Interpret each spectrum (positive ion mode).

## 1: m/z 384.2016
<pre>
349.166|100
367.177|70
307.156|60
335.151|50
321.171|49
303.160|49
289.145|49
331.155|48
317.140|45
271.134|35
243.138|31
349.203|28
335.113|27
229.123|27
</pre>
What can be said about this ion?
C19H30NO7+; most likely C19H26O7 as [M+NH4]+. No structure assigned. Retention time: 425 s.

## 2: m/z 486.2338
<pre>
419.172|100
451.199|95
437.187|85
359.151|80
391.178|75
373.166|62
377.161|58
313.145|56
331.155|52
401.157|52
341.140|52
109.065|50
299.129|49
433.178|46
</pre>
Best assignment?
C23H36NO10+; most likely C23H32O10 as [M+NH4]+. No structure assigned. Retention time: 454 s.

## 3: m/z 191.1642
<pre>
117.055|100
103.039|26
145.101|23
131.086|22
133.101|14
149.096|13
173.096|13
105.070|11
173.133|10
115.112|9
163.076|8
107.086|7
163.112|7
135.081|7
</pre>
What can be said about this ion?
Best ion formula, uncertain: C10H23O3+. Retention time: 429 s.

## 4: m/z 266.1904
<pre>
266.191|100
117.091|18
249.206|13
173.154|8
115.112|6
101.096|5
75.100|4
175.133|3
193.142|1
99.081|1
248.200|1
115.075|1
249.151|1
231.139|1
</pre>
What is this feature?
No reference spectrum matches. No confident formula. Low-mass fragments fit 173.154 C10H21O2+, 117.091 C6H13O2+, 115.112 C7H15O+, 101.096 C6H13O+. Retention time: 486 s.

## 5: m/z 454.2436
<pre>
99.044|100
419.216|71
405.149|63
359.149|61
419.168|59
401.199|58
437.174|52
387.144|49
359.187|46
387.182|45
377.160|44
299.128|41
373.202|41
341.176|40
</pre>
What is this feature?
C23H36NO8+; most likely C23H32O8 as [M+NH4]+. No structure assigned. Retention time: 455 s.

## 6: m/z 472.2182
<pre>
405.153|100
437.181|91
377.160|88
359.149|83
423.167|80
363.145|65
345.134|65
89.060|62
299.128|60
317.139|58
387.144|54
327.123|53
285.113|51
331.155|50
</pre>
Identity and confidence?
C22H34NO10+; most likely C22H30O10 as [M+NH4]+. No structure assigned. Retention time: 424 s.
Peak formulas, by exact mass: 89.060 = C4H9O2+; 327.123 = C19H19O5+; 331.155 = C19H23O5+; 345.134 = C19H21O6+; 359.149 = C20H23O6+; 363.145 = C19H23O7+; 377.160 = C20H25O7+; 387.144 = C21H23O7+; 437.181 = C22H29O9+

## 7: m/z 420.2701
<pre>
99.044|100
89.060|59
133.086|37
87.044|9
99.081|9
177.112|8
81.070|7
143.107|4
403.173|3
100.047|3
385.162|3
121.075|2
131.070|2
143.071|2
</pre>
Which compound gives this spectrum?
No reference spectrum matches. Ranked ion formulas (unconfirmed): C19H38N3O7+ 0.10. Low-mass fragments fit 133.086 C6H13O3+, 99.081 C6H11O+, 99.044 C5H7O2+, 89.060 C4H9O2+, 87.044 C4H7O2+, 81.070 C6H9+. Often a marker: 133.086 (polyethylene glycol unit), 89.060 (polyethylene glycol unit); isomers are possible. Retention time: 429 s.

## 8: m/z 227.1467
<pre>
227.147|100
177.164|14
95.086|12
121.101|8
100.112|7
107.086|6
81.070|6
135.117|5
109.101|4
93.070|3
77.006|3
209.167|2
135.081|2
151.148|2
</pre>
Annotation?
C13H23OS+; most likely C13H22OS as [M+H]+. No structure assigned. Retention time: 525 s.
Peak formulas, by exact mass: 77.006 = C2H5OS+; 81.070 = C6H9+; 93.070 = C7H9+; 95.086 = C7H11+; 107.086 = C8H11+; 109.101 = C8H13+; 121.101 = C9H13+; 135.081 = C9H11O+; 135.117 = C10H15+; 151.148 = C11H19+; 177.164 = C13H21+; 227.147 = precursor

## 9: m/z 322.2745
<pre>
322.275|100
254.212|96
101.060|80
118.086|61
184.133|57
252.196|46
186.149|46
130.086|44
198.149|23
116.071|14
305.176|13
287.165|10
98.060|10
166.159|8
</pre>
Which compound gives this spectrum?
C20H36NO2+; most likely C20H35NO2 as [M+H]+. No structure assigned. Retention time: 464 s.
Peak formulas, by exact mass: 98.060 = C5H8NO+; 101.060 = C5H9O2+; 116.071 = C5H10NO2+; 118.086 = C5H12NO2+; 130.086 = C6H12NO2+; 166.159 = C11H20N+; 184.133 = C10H18NO2+; 186.149 = C10H20NO2+; 198.149 = C11H20NO2+; 252.196 = C15H26NO2+; 254.212 = C15H28NO2+; 322.275 = precursor

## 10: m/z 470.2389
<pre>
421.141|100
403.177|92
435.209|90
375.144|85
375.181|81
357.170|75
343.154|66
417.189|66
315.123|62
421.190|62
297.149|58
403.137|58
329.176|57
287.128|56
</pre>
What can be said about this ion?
C23H36NO9+; most likely C23H32O9 as [M+NH4]+. No structure assigned. Retention time: 452 s.

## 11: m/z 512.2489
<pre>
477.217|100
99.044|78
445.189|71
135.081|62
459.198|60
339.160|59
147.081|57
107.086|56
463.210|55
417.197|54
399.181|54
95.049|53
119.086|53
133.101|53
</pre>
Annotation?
C25H38NO10+; most likely C25H34O10 as [M+NH4]+. No structure assigned. A better scan would help confirm this. Retention time: 456 s.
Peak formulas, by exact mass: 95.049 = C6H7O+; 99.044 = C5H7O2+; 107.086 = C8H11+; 119.086 = C9H11+; 133.101 = C10H13+; 135.081 = C9H11O+; 147.081 = C10H11O+; 399.181 = C23H27O6+

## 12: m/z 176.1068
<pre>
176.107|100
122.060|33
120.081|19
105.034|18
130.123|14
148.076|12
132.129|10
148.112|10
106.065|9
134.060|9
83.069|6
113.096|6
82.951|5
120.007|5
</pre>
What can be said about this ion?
Best ion formula, uncertain: C11H14NO+. A better scan would help confirm this. Retention time: 479 s.
Peak formulas, by exact mass: 105.034 = C7H5O+; 106.065 = C7H8N+; 120.081 = C8H10N+; 122.060 = C7H8NO+; 134.060 = C8H8NO+; 148.076 = C9H10NO+; 148.112 = C10H14N+; 176.107 = precursor

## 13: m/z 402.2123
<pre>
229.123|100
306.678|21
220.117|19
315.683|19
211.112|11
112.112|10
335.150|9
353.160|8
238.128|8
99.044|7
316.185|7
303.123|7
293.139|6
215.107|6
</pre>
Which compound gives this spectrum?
C19H32NO8+; most likely C19H28O8 as [M+NH4]+. No structure assigned. Retention time: 473 s.

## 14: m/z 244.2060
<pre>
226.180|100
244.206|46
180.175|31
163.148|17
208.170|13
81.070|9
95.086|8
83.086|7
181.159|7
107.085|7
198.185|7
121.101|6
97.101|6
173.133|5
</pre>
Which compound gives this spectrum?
Ion formula C17H26N+; adduct and structure open. A better scan would help confirm this. Much of the strong signal is not assigned to this ion. Retention time: 447 s.

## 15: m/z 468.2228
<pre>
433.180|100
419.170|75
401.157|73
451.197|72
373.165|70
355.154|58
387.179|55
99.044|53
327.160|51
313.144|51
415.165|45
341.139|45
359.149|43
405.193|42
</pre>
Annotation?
Ion formula C23H34NO9+; adduct and structure open. Retention time: 453 s.
Peak formulas, by exact mass: 99.044 = C5H7O2+; 327.160 = C20H23O4+; 341.139 = C20H21O5+; 355.154 = C21H23O5+; 359.149 = C20H23O6+; 373.165 = C21H25O6+; 419.170 = C22H27O8+; 451.197 = C23H31O9+

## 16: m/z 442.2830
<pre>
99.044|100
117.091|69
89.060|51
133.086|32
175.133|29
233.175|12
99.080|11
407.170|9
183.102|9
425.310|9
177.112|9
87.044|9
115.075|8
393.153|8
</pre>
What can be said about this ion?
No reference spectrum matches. No confident formula. Low-mass fragments fit 133.086 C6H13O3+, 117.091 C6H13O2+, 115.075 C6H11O2+, 99.080 C6H11O+, 99.044 C5H7O2+, 89.060 C4H9O2+, 87.044 C4H7O2+. Often a marker: 133.086 (polyethylene glycol unit), 89.060 (polyethylene glycol unit); isomers are possible. Retention time: 432 s.

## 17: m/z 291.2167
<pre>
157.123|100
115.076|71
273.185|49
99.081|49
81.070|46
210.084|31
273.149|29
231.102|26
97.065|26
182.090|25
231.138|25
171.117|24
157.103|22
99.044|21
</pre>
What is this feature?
Best ion formula, uncertain: C15H31O5+. A better scan would help confirm this. Retention time: 452 s.
Peak formulas, by exact mass: 81.070 = C6H9+; 97.065 = C6H9O+; 99.044 = C5H7O2+; 99.081 = C6H11O+; 115.076 = C6H11O2+; 157.123 = C9H17O2+

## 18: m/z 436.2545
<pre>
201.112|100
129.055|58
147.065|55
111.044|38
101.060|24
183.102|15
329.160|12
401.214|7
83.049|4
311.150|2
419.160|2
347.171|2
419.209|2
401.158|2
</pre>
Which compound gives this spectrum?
Tentatively (AA-BD)2 linear, O=C(O)CCCCC(=O)OCCCCOC(=O)CCCCC(=O)OCCCCO (C20H34O9, [M+NH4]+). Retention time: 448 s.
Candidates for C20H34O9 [M+NH4]+, with the chance of each: (AA-BD)2 linear, O=C(O)CCCCC(=O)OCCCCOC(=O)CCCCC(=O)OCCCCO (0.63); other (0.37)
Peak formulas, by exact mass: 83.049 = C5H7O+; 101.060 = C5H9O2+; 111.044 = C6H7O2+; 129.055 = C6H9O3+; 147.065 = C6H11O4+; 183.102 = C10H15O3+; 201.112 = C10H17O4+

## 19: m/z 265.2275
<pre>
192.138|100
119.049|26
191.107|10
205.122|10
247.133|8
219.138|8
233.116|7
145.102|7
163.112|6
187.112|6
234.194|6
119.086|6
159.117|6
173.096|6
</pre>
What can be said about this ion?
Best ion formula, uncertain: C16H29N2O+. This spectrum alone may not be enough to confirm it. Retention time: 482 s.
Peak formulas, by exact mass: 119.049 = C8H7O+; 119.086 = C9H11+; 145.102 = C11H13+; 163.112 = C11H15O+; 192.138 = C12H18NO+

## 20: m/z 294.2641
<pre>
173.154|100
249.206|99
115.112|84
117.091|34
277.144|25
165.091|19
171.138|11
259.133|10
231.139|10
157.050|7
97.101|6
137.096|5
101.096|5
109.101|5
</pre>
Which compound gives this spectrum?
C15H36NO4+; most likely C15H32O4 as [M+NH4]+. No structure assigned. Retention time: 493 s.
Candidates for C15H32O4 [M+NH4]+, with the chance of each: 1-[2-[2-(2-ethoxypropoxy)propoxy]propoxy]butane, CCCCOCC(C)OCC(C)OCC(C)OCC (0.11); other (0.89)
Peak formulas, by exact mass: 97.101 = C7H13+; 101.096 = C6H13O+; 109.101 = C8H13+; 115.112 = C7H15O+; 117.091 = C6H13O2+; 137.096 = C9H13O+; 249.206 = C13H29O4+

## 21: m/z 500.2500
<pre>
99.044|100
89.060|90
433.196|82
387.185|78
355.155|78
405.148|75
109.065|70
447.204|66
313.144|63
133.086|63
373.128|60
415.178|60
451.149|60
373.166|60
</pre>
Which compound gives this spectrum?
Ion formula C24H38NO10+; adduct and structure open. A better scan would help confirm this. Retention time: 443 s.

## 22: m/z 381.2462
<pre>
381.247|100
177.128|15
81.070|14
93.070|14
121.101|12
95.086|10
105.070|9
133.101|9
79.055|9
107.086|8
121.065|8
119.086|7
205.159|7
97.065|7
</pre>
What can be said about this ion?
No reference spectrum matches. Ranked ion formulas (unconfirmed): C22H37O3S+ 0.53. If C22H37O3S+: fragment formulas: 205.159 C14H21O+, 177.128 C12H17O+, 133.101 C10H13+, 121.101 C9H13+, 121.065 C8H9O+, 119.086 C9H11+, 107.086 C8H11+, 105.070 C8H9+, 97.065 C6H9O+, 95.086 C7H11+, 93.070 C7H9+, 81.070 C6H9+, 79.055 C6H7+. Retention time: 497 s.

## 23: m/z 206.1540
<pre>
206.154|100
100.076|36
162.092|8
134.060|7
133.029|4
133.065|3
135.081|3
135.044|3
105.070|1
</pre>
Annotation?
C13H20NO+; most likely C13H19NO as [M+H]+. No structure assigned. Retention time: 492 s.
Peak formulas, by exact mass: 100.076 = C5H10NO+; 133.065 = C9H9O+; 134.060 = C8H8NO+; 135.081 = C9H11O+; 162.092 = C10H12NO+; 206.154 = precursor

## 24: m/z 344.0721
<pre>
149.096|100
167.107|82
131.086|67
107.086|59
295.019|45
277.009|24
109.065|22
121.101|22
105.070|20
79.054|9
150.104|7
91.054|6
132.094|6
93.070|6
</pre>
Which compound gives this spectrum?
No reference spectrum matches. Ranked ion formulas (unconfirmed): C15H19ClNO4S+ 0.11. Low-mass fragments fit 131.086 C10H11+, 121.101 C9H13+, 109.065 C7H9O+, 107.086 C8H11+, 105.070 C8H9+, 93.070 C7H9+, 91.054 C7H7+, 79.054 C6H7+. Retention time: 488 s.

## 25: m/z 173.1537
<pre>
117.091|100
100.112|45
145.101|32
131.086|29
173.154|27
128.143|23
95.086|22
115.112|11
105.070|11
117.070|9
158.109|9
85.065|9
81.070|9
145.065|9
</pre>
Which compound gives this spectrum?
C10H21O2+; most likely C10H20O2 as [M+H]+. No structure assigned. Retention time: 494 s.

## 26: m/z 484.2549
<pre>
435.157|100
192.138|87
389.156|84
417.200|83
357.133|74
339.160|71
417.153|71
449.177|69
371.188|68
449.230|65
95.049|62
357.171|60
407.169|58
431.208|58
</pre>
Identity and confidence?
Ion formula C24H38NO9+; adduct and structure open. A better scan would help confirm this. Retention time: 483 s.

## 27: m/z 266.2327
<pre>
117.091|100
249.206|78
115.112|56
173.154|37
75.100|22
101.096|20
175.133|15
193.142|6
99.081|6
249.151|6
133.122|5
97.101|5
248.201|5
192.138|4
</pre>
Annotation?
Tentatively Tri(propylene glycol) butyl ether, CCCCOCC(C)OCC(C)OCC(C)O or a related isomer (C13H28O4, [M+NH4]+). Class: Organooxygen compounds. Retention time: 487 s.
Peak formulas, by exact mass: 97.101 = C7H13+; 99.081 = C6H11O+; 101.096 = C6H13O+; 115.112 = C7H15O+; 117.091 = C6H13O2+; 133.122 = C7H17O2+; 173.154 = C10H21O2+; 249.206 = C13H29O4+

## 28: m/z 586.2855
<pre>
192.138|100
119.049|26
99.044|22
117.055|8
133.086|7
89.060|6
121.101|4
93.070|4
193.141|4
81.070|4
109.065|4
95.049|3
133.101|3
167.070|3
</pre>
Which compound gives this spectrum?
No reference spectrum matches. Ranked ion formulas (unconfirmed): C28H44NO12+ 0.49. Low-mass fragments fit 133.086 C6H13O3+, 117.055 C5H9O3+, 99.044 C5H7O2+, 89.060 C4H9O2+. Retention time: 474 s.

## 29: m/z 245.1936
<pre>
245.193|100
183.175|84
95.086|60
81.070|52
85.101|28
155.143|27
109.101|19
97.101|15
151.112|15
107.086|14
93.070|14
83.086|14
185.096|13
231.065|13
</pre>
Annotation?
Best ion formula, uncertain: C14H29OS+. Retention time: 484 s.
Candidates for C14H29OS [M]+, with the chance of each: CCCCCCCCCC(=O)CC[S+](C)C (in silico) (0.16); other (0.84)
Peak formulas, by exact mass: 81.070 = C6H9+; 83.086 = C6H11+; 85.101 = C6H13+; 93.070 = C7H9+; 95.086 = C7H11+; 97.101 = C7H13+; 107.086 = C8H11+; 109.101 = C8H13+; 155.143 = C10H19O+; 183.175 = C12H23O+; 245.193 = precursor

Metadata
Source given for the study: environmental samples
Mass spectrometer: Q Exactive
Study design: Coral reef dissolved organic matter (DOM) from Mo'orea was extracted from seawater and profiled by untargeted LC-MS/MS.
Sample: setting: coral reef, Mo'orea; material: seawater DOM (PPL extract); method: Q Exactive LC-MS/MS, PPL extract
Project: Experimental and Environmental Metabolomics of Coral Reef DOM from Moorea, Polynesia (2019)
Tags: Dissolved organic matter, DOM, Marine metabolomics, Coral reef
